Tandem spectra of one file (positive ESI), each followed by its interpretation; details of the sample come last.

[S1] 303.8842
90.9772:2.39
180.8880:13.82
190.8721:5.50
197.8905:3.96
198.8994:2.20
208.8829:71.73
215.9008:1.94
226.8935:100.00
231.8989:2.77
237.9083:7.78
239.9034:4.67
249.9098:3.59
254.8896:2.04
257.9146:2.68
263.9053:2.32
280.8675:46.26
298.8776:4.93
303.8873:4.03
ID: Reads as inorganic or metal-containing ion. tR 4.8 min.

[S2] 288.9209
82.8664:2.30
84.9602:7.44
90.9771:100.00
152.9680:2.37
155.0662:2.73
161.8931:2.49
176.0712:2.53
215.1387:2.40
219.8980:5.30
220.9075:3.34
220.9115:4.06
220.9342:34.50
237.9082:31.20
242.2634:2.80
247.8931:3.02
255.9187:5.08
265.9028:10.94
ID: Reads as inorganic or metal-containing ion. tR 4.9 min.

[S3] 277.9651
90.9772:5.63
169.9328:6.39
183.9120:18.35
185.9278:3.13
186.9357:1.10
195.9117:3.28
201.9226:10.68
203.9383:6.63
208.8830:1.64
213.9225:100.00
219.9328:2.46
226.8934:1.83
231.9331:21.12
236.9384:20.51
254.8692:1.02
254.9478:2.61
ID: Reads as inorganic or metal-containing ion. tR 4.9 min.

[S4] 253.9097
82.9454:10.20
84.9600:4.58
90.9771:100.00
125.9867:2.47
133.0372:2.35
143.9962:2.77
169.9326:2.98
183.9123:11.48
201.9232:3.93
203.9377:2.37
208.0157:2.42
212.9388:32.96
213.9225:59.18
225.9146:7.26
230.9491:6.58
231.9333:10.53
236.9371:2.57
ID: Reads as inorganic or metal-containing ion. tR 4.9 min.

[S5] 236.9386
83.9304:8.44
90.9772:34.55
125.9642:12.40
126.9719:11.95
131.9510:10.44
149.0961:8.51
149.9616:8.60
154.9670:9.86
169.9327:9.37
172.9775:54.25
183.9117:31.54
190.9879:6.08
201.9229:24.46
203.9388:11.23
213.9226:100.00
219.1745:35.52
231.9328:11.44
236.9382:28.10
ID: Reads as inorganic or metal-containing ion. tR 5.1 min.

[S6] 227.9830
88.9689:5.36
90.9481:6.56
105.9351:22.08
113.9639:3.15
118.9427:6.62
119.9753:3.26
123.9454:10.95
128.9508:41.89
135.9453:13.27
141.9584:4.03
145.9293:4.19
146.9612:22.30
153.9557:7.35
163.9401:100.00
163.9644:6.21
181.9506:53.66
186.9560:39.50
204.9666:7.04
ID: Reads as inorganic or metal-containing ion. tR 5.2 min.

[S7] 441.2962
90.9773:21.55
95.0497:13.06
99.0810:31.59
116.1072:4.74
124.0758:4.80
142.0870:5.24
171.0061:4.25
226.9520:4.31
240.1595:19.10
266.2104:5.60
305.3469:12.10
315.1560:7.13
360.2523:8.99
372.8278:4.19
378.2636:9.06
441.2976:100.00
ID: Tentative composition C26H42NaO4+. A better scan would help confirm this. tR 5.2 min.

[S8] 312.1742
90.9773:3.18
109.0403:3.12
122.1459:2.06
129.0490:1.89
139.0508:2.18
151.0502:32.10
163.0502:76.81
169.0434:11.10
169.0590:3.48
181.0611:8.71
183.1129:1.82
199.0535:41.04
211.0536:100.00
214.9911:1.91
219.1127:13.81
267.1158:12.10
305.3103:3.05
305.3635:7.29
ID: Mass differences fit C2H7N to 267.1158. Candidate ion formulas, none certain: C15H26N3O2S+ (74% of fragment height). tR 5.2 min.

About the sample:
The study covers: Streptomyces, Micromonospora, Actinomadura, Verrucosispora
MS platform: Q Exactive
Medium: medium A1
Method: Q Exactive, C18, positive mode
Strain: PTE-069
Time: 7 days
Material: bacterial culture crude extract
Extract: ethyl acetate
Title: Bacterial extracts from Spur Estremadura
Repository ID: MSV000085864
